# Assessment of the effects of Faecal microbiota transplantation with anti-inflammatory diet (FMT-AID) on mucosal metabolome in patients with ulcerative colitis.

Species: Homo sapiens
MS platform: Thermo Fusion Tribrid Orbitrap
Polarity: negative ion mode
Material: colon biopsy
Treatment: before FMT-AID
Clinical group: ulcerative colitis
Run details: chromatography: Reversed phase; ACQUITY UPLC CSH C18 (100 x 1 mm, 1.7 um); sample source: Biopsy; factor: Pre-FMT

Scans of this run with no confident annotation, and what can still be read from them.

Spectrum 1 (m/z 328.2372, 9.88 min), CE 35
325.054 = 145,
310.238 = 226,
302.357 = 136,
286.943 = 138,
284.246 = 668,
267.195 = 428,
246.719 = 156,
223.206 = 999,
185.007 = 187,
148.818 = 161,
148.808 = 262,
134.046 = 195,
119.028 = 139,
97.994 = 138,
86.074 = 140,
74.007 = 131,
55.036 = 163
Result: Ion formula C22H31O2-; adduct and structure open. The selected precursor is its M+1 isotope peak.

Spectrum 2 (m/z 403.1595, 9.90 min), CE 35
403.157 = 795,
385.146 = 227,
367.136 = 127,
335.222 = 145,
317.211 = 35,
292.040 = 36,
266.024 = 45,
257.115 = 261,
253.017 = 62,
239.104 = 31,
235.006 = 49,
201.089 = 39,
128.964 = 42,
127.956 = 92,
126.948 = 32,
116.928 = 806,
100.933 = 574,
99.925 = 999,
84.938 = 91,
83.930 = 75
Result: Reads as iron adduct ion (FeC18H34NO3Cl-).

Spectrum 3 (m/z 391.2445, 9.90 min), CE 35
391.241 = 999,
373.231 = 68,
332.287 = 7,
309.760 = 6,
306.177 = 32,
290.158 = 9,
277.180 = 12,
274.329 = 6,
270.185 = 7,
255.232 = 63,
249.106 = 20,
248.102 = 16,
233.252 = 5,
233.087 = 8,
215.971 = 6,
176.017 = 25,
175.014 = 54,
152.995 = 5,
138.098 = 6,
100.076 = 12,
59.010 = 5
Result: Ion formula probably C21H32N3O4-. The selected precursor is its M+1 isotope peak.

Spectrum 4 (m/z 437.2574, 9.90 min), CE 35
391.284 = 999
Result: Ion formula probably C23H35N2O6-. The selected precursor is its M+2 isotope peak. The spectrum may be mixed.

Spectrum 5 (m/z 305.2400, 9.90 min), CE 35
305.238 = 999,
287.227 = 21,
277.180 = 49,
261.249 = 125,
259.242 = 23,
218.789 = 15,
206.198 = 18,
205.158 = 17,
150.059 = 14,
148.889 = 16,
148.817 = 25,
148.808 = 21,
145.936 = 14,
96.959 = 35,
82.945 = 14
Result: Ion formula probably C20H31O2-. The selected precursor is its M+2 isotope peak.

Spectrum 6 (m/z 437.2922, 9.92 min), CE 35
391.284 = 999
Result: Ion formula C25H41O6-; adduct and structure open. This scan alone may not settle the call.
Annotated peaks: m/z 391.284 C24H39O4-

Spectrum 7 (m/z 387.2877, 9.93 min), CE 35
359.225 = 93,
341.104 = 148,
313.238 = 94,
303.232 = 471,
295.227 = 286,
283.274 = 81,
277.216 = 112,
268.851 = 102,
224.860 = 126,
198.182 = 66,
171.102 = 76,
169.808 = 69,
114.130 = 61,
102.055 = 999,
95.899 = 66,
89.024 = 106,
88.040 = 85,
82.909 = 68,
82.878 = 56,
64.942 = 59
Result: Ion formula probably C20H39N2O5-. This scan alone may not settle the call.
Annotated peaks: m/z 295.227 C18H31O3- | m/z 283.274 C17H35N2O- | m/z 277.216 C18H29O2- | m/z 171.102 C9H15O3- | m/z 102.055 C4H8NO2- | m/z 89.024 C3H5O3- | m/z 88.040 C3H6NO2-
Possible structures for C19H38N2O3 [M+HCOO]- (probability): 0.22 Lauramidopropyl betaine, CCCCCCCCCCCC(=O)NCCC[N+](C)(C)CC(=O)[O-] | 0.78 something else

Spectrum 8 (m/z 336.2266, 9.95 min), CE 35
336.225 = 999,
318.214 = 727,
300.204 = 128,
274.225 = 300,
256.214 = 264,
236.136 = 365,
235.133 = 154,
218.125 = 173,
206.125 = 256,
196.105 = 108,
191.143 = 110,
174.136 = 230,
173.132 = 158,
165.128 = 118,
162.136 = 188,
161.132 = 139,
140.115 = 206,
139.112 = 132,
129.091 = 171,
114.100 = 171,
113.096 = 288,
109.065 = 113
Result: Ion formula C20H31O4-; adduct and structure open. The selected precursor is its M+1 isotope peak.

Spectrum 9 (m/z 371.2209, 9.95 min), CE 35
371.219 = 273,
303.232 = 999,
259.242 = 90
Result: Likely the lipid FA 20:4 (C20H32O2, [M-H+HCOONa]-). This ion alone may not settle the call.
Annotated peaks: m/z 371.219 C21H32NaO4- precursor | m/z 303.232 C20H31O2- | m/z 259.242 C19H31-

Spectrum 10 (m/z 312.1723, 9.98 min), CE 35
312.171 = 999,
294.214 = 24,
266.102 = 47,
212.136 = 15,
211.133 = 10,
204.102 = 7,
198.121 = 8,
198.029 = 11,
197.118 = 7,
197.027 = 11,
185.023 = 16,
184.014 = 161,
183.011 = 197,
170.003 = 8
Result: Ion formula C17H27O3S-; adduct and structure open. The selected precursor is its M+1 isotope peak.

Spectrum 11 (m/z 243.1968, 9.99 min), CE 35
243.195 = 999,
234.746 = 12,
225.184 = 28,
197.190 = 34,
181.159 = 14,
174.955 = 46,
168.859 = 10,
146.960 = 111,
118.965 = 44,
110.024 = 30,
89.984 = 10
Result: Reads as inorganic or metal-containing ion.

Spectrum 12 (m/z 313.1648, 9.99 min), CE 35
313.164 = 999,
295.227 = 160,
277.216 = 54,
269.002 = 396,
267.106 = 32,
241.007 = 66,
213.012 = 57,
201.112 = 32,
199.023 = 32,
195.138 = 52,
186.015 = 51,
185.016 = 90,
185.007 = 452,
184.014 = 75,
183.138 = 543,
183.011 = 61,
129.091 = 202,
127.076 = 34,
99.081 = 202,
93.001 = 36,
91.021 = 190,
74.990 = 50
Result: No confident formula. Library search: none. The spectrum may be mixed.

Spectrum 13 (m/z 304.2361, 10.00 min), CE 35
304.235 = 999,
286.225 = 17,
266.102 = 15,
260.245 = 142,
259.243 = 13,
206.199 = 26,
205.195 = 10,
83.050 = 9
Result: Ion formula C20H31O2-; adduct and structure open. The selected precursor is its M+1 isotope peak.

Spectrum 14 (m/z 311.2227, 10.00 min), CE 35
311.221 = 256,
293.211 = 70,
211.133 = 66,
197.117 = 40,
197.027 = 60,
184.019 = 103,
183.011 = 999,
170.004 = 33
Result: Ion formula C18H31O4-; adduct and structure open. The spectrum may be mixed.

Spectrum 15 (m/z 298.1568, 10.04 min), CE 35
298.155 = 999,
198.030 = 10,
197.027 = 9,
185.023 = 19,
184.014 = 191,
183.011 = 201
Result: Ion C16H25O3S-, likely [M-H]- of C16H26O3S; structure open. The selected precursor is its M+1 isotope peak.

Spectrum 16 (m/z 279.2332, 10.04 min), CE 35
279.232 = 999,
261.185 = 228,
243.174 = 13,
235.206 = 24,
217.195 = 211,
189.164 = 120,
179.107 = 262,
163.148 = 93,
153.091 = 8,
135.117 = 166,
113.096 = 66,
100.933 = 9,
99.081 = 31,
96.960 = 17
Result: Tentatively the lipid FA 18:2 (C18H32O2, [M-H]-).
Annotated peaks: m/z 279.232 C18H31O2- precursor | m/z 235.206 C16H27O- | m/z 217.195 C16H25- | m/z 189.164 C14H21- | m/z 179.107 C11H15O2- | m/z 163.148 C12H19- | m/z 135.117 C10H15- | m/z 113.096 C7H13O- | m/z 99.081 C6H11O-

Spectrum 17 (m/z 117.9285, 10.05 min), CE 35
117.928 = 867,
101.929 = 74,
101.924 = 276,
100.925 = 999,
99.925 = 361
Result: Reads as inorganic or metal-containing ion. This scan alone may not settle the call.

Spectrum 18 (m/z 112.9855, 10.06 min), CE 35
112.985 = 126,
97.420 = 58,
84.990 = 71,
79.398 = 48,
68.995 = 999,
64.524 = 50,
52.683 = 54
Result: Likely Trifluoroacetic acid, O=C(O)C(F)(F)F (C2HF3O2, [M-H]-).
Annotated peaks: m/z 112.985 C2F3O2- precursor | m/z 84.990 CF3O- | m/z 68.995 CF3-
Possible structures for C2HF3O2 [M-H]- (probability): 0.81 Trifluoroacetic acid, O=C(O)C(F)(F)F | 0.19 something else

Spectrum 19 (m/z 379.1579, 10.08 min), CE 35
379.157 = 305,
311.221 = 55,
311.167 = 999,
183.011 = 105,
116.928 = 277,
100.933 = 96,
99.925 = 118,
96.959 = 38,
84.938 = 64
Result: Ranked ion formulas (unconfirmed): C20H27O5S- (46% of fragment height). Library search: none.

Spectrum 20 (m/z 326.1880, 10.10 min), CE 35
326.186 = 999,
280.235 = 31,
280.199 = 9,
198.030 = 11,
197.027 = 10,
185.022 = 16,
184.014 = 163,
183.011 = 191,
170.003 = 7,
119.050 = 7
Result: Ion formula C18H29O3S-; adduct and structure open. The selected precursor is its M+1 isotope peak.

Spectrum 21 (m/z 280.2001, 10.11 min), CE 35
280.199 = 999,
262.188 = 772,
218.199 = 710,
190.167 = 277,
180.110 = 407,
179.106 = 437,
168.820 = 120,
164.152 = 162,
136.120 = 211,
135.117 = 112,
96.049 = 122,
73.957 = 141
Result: Ion formula probably C17H27O3-. The selected precursor is its M+1 isotope peak.

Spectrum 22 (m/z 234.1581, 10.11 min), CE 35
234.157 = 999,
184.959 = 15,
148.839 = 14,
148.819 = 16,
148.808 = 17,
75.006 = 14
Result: Ion formula probably C15H21O2-. The selected precursor is its M+1 isotope peak.
